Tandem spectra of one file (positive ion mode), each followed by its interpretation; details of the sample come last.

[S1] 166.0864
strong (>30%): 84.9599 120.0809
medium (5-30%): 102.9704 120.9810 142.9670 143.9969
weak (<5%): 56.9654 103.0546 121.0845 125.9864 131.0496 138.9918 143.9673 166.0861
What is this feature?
Composition C9H12NO2+; not identified further. Some main peaks are unassigned, so the spectrum may be mixed. Observed at 0.2 min.

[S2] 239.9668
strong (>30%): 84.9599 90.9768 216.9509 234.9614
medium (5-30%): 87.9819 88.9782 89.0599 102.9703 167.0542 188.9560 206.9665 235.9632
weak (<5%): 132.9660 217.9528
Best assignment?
Probably not a sample metabolite as such: calcium adduct ion, CaC3H6NO9+. Confidence 0.56. Observed at 0.2 min.

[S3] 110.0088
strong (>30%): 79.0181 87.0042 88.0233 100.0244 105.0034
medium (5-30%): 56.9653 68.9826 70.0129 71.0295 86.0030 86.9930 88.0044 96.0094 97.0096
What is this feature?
Probably not a sample metabolite as such: magnesium adduct ion, MgC3H4NO2+. Confidence 0.94. Observed at 0.3 min.

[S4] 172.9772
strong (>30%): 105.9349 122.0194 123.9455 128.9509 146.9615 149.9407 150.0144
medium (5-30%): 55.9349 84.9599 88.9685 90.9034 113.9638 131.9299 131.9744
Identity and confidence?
Reads as inorganic or metal-containing ion. Confidence 0.80. Observed at 0.3 min.

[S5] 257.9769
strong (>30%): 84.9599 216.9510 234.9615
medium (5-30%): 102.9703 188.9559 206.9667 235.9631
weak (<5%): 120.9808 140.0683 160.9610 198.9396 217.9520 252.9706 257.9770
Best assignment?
Reads as inorganic or metal-containing ion. Confidence 0.80. Observed at 0.2 min.

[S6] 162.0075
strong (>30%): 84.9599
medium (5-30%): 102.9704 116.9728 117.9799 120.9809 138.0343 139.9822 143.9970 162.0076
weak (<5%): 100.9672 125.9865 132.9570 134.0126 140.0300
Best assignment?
Reads as inorganic or metal-containing ion. Confidence 0.80. Observed at 0.2 min.

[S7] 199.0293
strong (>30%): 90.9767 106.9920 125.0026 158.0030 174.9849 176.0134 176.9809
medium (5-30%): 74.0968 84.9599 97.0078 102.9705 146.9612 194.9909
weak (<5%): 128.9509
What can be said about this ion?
Probably not a sample metabolite as such: calcium adduct ion, CaC8H7N4+. A better scan would help confirm this. Confidence 0.70. Observed at 0.2 min.

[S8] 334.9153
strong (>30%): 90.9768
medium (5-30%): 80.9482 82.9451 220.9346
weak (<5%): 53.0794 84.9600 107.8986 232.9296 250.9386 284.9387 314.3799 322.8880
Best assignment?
Reads as inorganic or metal-containing ion. Confidence 0.80. Observed at 0.3 min.

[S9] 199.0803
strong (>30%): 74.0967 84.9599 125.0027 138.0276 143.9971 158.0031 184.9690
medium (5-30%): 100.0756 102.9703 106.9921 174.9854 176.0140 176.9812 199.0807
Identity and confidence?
No confident match or formula. Observed at 0.3 min.

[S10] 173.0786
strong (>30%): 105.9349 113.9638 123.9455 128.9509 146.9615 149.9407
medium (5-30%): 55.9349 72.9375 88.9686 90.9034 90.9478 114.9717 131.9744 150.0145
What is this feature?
Reads as inorganic or metal-containing ion. A better scan would help confirm this. Confidence 0.78. Observed at 0.3 min.

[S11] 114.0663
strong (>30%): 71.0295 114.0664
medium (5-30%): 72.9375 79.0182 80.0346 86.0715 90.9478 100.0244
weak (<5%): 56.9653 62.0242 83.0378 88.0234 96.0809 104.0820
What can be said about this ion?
Tentative composition C4H8N3O+. A better scan would help confirm this. Some main peaks are unassigned, so the spectrum may be mixed. Observed at 0.3 min.

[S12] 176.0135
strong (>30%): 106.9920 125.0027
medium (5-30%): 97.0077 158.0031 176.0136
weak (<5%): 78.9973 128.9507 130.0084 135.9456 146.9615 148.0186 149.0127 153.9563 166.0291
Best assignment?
Reads as inorganic or metal-containing ion. A better scan would help confirm this. Confidence 0.78. Observed at 0.2 min.

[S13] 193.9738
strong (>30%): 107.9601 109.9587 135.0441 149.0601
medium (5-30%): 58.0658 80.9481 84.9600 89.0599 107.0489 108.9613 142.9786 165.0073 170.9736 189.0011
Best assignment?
Unknown. Observed at 0.3 min.

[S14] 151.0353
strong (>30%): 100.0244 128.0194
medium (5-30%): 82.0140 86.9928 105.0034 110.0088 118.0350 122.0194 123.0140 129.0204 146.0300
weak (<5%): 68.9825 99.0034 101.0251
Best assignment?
Probably not a sample metabolite as such: magnesium adduct ion, MgC5H7N2O2+. Confidence 0.79. Observed at 0.2 min.

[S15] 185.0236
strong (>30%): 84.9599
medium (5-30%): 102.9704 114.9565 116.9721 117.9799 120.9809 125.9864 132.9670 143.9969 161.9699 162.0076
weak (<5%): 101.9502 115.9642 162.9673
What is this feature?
Reads as inorganic or metal-containing ion. Confidence 0.80. Observed at 0.3 min.

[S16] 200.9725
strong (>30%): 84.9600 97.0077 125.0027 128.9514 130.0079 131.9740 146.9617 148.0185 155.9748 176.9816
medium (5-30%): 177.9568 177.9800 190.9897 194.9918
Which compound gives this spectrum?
Reads as inorganic or metal-containing ion. Confidence 0.80. Observed at 0.2 min.

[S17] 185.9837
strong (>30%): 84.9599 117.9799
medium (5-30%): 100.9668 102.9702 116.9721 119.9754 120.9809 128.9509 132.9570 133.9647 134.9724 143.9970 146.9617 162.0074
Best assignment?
Reads as inorganic or metal-containing ion. Confidence 0.80. Observed at 0.3 min.

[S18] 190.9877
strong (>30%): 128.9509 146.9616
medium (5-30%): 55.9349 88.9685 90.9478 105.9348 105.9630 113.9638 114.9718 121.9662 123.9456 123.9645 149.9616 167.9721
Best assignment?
Reads as inorganic or metal-containing ion. Confidence 0.80. Observed at 0.3 min.

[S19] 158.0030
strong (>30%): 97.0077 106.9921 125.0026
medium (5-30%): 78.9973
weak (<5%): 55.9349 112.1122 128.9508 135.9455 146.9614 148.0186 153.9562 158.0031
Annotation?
Reads as inorganic or metal-containing ion. A better scan would help confirm this. Confidence 0.78. Observed at 0.2 min.

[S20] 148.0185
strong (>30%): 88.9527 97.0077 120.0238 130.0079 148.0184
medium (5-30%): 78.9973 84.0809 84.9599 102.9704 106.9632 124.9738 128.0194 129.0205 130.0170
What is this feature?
Losses from the precursor: H2O to 130.0079, CO to 120.0238. Observed at 0.2 min.

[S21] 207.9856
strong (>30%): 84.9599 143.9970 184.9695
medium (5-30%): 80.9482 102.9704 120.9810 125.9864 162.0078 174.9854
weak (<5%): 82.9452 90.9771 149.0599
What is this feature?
Reads as inorganic or metal-containing ion. Confidence 0.80. Observed at 0.3 min.

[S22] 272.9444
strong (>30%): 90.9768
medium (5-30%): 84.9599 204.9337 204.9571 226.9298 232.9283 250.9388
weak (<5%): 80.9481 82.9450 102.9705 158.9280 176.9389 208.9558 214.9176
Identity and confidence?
Reads as inorganic or metal-containing ion. Confidence 0.80. Observed at 0.3 min.

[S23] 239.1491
strong (>30%): 89.0598 [C4H9O2+] 133.0858 [C6H13O3+] 193.0017
medium (5-30%): 84.9599 90.9759 151.0970 [C6H15O4+ (loss of C4H8O2)] 174.9918 195.1239 199.0910 216.9506
weak (<5%): 66.0738 67.0619 87.1127 140.0741
Annotation?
Tentatively pentaethylene glycol, OCCOCCOCCOCCOCCO or a related isomer (C10H22O6, [M+H]+). Confidence 0.66. Observed at 0.3 min.
Ranked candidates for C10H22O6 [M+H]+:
pentaethylene glycol, OCCOCCOCCOCCOCCO 0.44
something else 0.56

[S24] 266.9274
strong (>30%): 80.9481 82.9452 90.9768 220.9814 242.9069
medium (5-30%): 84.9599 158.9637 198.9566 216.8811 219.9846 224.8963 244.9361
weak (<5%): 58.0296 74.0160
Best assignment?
Reads as inorganic or metal-containing ion. Confidence 0.80. Observed at 0.3 min.

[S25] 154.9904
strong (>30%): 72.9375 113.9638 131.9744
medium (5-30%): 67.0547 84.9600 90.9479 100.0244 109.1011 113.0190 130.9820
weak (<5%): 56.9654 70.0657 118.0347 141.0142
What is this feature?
Reads as inorganic or metal-containing ion. Confidence 0.80. Observed at 0.3 min.

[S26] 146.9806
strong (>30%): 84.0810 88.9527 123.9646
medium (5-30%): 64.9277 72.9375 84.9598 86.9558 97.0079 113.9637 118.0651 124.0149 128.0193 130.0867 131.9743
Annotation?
Unknown. Observed at 0.3 min.

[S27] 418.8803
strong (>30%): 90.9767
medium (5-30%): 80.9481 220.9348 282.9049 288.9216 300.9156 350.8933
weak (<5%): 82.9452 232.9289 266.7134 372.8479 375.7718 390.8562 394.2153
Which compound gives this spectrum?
Reads as inorganic or metal-containing ion. Confidence 0.80. Observed at 0.2 min.

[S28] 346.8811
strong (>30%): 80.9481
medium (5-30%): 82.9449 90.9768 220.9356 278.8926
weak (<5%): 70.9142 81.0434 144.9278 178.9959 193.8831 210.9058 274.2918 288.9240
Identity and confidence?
Reads as inorganic or metal-containing ion. Confidence 0.80. Observed at 0.3 min.

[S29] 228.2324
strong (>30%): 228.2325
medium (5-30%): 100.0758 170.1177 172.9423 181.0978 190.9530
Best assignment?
Tentative composition C14H30NO+. Observed at 0.3 min.
